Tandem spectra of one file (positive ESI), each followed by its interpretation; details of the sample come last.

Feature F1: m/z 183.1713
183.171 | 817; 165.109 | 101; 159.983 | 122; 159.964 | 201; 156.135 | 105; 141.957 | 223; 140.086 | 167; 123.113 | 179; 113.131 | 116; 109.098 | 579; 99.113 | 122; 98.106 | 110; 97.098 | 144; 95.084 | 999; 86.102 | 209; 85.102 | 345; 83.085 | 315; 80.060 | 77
By mass alone: 113.131 C8H17+. No formula scored well. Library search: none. tR 5.8 min.

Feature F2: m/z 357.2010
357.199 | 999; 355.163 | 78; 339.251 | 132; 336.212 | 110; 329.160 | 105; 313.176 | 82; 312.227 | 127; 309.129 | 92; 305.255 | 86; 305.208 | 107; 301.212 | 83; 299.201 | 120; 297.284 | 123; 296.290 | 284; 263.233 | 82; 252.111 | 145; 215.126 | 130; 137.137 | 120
Ion formula probably C20H30NaO4+. Another ion of the same compound would help confirm this. tR 5.9 min.

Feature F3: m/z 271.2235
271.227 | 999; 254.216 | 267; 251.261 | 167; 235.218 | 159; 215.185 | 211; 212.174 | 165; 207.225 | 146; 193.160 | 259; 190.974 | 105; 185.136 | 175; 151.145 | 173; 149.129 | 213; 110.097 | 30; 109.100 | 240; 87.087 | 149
Ion formula probably C16H31O3+. This scan alone may not settle the call. tR 5.9 min.

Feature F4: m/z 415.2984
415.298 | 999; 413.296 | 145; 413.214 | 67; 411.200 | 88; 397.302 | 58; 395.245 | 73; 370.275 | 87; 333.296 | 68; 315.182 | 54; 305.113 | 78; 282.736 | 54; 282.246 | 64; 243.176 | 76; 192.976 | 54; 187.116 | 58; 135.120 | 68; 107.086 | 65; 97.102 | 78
Precursor loses CH3NO to 370.275. By mass alone: 107.086 C8H11+, 97.102 C7H13+. No formula scored well. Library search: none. tR 5.9 min.

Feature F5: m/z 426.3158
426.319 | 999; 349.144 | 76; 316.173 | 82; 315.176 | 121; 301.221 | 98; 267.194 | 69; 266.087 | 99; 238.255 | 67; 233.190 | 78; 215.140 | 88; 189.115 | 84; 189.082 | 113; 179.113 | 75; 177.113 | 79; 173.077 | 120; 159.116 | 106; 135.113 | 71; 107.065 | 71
Ion formula probably C22H45NNaO5+. Another ion of the same compound would help confirm this. tR 6.1 min.

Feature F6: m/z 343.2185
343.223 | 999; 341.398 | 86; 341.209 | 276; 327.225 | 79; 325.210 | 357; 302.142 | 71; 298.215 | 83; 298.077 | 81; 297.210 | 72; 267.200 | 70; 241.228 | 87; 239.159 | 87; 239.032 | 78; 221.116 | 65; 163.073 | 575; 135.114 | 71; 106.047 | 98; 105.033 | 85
Precursor loses H2O to 325.210. Formula candidates: C17H31N2O5+ (59% of fragment height). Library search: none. tR 6.1 min.

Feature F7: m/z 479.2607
479.263 | 126 <C21H44NaO8S+ precursor>; 456.200 | 37; 437.183 | 160; 401.305 | 34; 400.310 | 413; 399.306 | 999 <C21H44NaO5+>; 355.275 | 46; 333.169 | 39; 293.201 | 32; 240.230 | 45; 183.176 | 32; 145.099 | 44; 131.082 | 37
Ion formula probably C21H44NaO8S+. This scan alone may not settle the call. tR 6.1 min.
Candidates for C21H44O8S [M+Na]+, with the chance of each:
CCCCCCCCCCCCCOCCOCCOCCOCCOS(=O)(=O)O: 0.31
none of these: 0.69

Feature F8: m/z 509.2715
507.299 | 124; 506.317 | 34; 430.316 | 188; 429.314 | 999 <C22H46NaO6+>; 191.126 | 31; 133.080 | 57
Ion formula probably C22H46NaO9S+. This scan alone may not settle the call. tR 6.3 min.
Candidates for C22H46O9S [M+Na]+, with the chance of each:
C12-alkyl-5-ethoxy-sulfate, CCCCCCCCCCCCOCCOCCOCCOCCOCCOS(=O)(=O)O: 0.41
none of these: 0.59

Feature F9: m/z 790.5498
790.551 | 766 <C38H80NO15+ precursor>; 707.517 | 33; 663.470 | 49 <C35H67O11+>; 228.200 | 139; 227.198 | 999 <C14H27O2+>; 177.111 | 62 <C8H17O4+>; 133.085 | 101 <C6H13O3+>; 117.087 | 48
[M+NH4]+ of C38H76O15; a weak lead is CCCCCCCCCCCC(=O)OCCOCCOCCOCCOCCOCCOCCOCCOCCOCCOCCOCCOCCO or something close to it. tR 6.3 min.
Candidates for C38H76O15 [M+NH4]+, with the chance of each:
CCCCCCCCCCCC(=O)OCCOCCOCCOCCOCCOCCOCCOCCOCCOCCOCCOCCOCCO: 0.69
none of these: 0.31

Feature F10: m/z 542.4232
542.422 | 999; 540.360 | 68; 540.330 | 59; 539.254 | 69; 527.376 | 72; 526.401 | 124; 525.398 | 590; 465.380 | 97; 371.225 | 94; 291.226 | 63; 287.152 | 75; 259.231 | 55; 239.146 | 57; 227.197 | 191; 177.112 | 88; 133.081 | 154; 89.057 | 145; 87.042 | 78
Precursor loses NH3 to 525.398. By mass alone: 87.042 C4H7O2+. No formula scored well. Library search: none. tR 6.3 min.

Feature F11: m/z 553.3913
553.389 | 133 <C28H57O10+ precursor>; 551.829 | 112; 551.331 | 176; 473.338 | 54; 359.273 | 32; 228.203 | 154; 227.198 | 999 <C14H27O2+>; 177.110 | 40 <C8H17O4+>; 133.083 | 51
Ion formula probably C28H57O10+. Another ion of the same compound would help confirm this. tR 6.3 min.

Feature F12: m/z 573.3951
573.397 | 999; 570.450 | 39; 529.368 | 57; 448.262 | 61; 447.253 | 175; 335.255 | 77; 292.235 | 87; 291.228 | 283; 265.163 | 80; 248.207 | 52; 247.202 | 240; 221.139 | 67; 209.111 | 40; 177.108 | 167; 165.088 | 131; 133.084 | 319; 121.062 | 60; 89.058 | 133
C31H57O9+; most likely C31H56O9 as [M+H]+. No structure assigned. tR 6.5 min.

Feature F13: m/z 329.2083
329.208 | 941 <C21H29O3+ precursor>; 327.309 | 59; 313.289 | 61; 269.192 | 145 <C19H25O+>; 264.272 | 55; 251.185 | 66; 243.078 | 54; 227.141 | 168 <C16H19O+>; 227.068 | 53; 213.120 | 56; 213.081 | 53; 209.133 | 75 <C16H17+>; 188.193 | 97; 188.112 | 80; 187.109 | 999 <C13H15O+>; 171.115 | 91 <C13H15+>; 171.072 | 91; 103.021 | 80
C21H29O3+; most likely C21H28O3 as [M+H]+. No structure assigned. This scan alone may not settle the call. tR 6.6 min.
Candidates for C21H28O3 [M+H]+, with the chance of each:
methyl 7-oxodehydroabietate, COC(=O)C1(C)CCCC2(C)c3ccc(C(C)C)cc3C(=O)CC12: 0.15
none of these: 0.85

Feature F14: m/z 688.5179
688.519 | 999 <C34H74NO12+ precursor>; 685.459 | 27; 684.533 | 39; 672.511 | 65; 671.490 | 108 <C34H71O12+>; 628.469 | 27 <C31H66NO11+>; 589.415 | 47; 537.227 | 36; 481.354 | 36; 468.181 | 32; 321.253 | 36; 229.128 | 28; 221.144 | 32; 195.115 | 33 <C15H15+>; 177.111 | 65 <C8H17O4+>; 165.092 | 27 <C10H13O2+>; 134.091 | 31; 133.085 | 114 <C6H13O3+>
Ion formula probably C34H74NO12+. tR 6.6 min.

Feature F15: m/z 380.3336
378.244 | 74; 365.322 | 103; 364.399 | 76; 364.311 | 259; 363.310 | 999 <C20H43O5+>; 343.222 | 172; 341.210 | 96; 279.114 | 55; 262.127 | 86; 215.081 | 73; 196.122 | 64; 195.176 | 64 <C13H23O+>; 195.123 | 376 <C8H19O5+>; 176.160 | 65; 151.094 | 82; 108.040 | 61; 91.052 | 66; 89.056 | 68
[M+NH4]+ of C20H42O5; a weak lead is 3,6,9,12-Tetraoxatetracosan-1-ol, CCCCCCCCCCCCOCCOCCOCCOCCO or something close to it. This scan alone may not settle the call. tR 6.7 min.
Candidates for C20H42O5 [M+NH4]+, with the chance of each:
3,6,9,12-Tetraoxatetracosan-1-ol, CCCCCCCCCCCCOCCOCCOCCOCCO: 0.57
2-[2-[2-[2-(10-methylundecoxy)ethoxy]ethoxy]ethoxy]ethanol, CC(C)CCCCCCCCCOCCOCCOCCOCCO: 0.06
2-[2-[2-[2-(3-methylundecoxy)ethoxy]ethoxy]ethoxy]ethanol, CCCCCCCCC(C)CCOCCOCCOCCOCCO: 0.03
2-[2-[2-[2-(9-methylundecoxy)ethoxy]ethoxy]ethoxy]ethanol, CCC(C)CCCCCCCCOCCOCCOCCOCCO: 0.03
none of these: 0.31

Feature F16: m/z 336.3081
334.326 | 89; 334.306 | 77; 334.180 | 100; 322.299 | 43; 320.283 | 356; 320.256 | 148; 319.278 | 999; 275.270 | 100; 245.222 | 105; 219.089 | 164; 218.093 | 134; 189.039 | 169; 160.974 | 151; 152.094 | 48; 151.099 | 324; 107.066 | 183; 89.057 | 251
Ion formula probably C18H42NO4+. This scan alone may not settle the call. Much of the strong signal is not assigned to this ion. tR 6.7 min.

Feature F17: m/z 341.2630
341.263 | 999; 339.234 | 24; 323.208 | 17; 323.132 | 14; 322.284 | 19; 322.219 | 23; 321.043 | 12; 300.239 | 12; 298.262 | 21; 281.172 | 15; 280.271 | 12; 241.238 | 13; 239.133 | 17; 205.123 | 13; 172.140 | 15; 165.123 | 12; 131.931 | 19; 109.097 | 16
Ion formula probably C18H38NaO4+. Another ion of the same compound would help confirm this. tR 6.7 min.

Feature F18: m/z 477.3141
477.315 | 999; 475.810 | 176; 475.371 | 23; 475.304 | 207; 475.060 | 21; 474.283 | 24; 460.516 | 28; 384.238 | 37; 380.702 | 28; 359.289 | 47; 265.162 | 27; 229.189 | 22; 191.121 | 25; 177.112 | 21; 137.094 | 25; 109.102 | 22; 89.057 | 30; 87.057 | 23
By mass alone: 109.102 C8H13+. No formula scored well. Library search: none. tR 6.8 min.

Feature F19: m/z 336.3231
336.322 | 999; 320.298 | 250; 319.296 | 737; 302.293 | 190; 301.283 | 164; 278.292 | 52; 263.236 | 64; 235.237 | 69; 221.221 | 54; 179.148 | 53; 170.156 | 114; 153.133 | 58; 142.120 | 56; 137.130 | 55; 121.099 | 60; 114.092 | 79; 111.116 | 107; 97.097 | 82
Precursor loses NH3 to 319.296. By mass alone: 111.116 C8H15+. Formula candidates: C22H42NO+ (46% of fragment height). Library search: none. tR 6.8 min.

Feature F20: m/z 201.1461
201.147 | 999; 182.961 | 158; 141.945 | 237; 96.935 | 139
Ion formula probably C11H21O3+. This scan alone may not settle the call. tR 7.0 min.

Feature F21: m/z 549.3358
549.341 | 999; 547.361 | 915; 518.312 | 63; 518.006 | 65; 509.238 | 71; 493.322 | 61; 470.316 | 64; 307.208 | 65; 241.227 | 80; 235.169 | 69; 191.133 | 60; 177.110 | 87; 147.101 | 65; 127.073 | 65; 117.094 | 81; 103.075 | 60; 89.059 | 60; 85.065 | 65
By mass alone: 89.059 C4H9O2+. No formula scored well. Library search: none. tR 7.1 min.

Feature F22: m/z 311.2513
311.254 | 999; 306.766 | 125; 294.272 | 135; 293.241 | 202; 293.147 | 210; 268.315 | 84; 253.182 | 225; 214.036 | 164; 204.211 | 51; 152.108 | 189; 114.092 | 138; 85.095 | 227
Ion formula probably C17H36NaO3+. Another ion of the same compound would help confirm this. tR 7.1 min.

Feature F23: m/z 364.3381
364.336 | 40; 349.314 | 39; 348.318 | 159; 347.314 | 999 <C20H43O4+>; 326.274 | 33; 303.283 | 41; 259.236 | 123; 151.095 | 491 <C6H15O4+>; 133.083 | 57; 130.088 | 32; 89.056 | 99
Ion formula probably C20H46NO4+. Another ion of the same compound would help confirm this. tR 7.4 min.

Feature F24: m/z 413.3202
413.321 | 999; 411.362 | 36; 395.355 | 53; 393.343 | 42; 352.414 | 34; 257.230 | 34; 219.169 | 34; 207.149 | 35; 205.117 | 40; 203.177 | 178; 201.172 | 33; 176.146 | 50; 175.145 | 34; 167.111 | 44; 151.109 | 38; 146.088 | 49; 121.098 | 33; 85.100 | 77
Ion formula probably C22H46NaO5+. Another ion of the same compound would help confirm this. tR 7.4 min.

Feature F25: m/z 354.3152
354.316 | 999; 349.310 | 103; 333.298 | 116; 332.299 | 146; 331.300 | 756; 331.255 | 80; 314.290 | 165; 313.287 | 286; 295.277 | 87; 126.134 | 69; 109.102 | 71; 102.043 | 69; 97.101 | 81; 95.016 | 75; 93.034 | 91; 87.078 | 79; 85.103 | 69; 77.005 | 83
By mass alone: 109.102 C8H13+, 97.101 C7H13+, 85.103 C6H13+. No formula scored well. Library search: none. tR 7.5 min.

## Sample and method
Source: Homo sapiens
Mass spectrometer: maXis
Preparation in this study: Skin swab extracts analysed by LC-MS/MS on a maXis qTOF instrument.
This injection: material: skin swab extract
Study: skin swabs
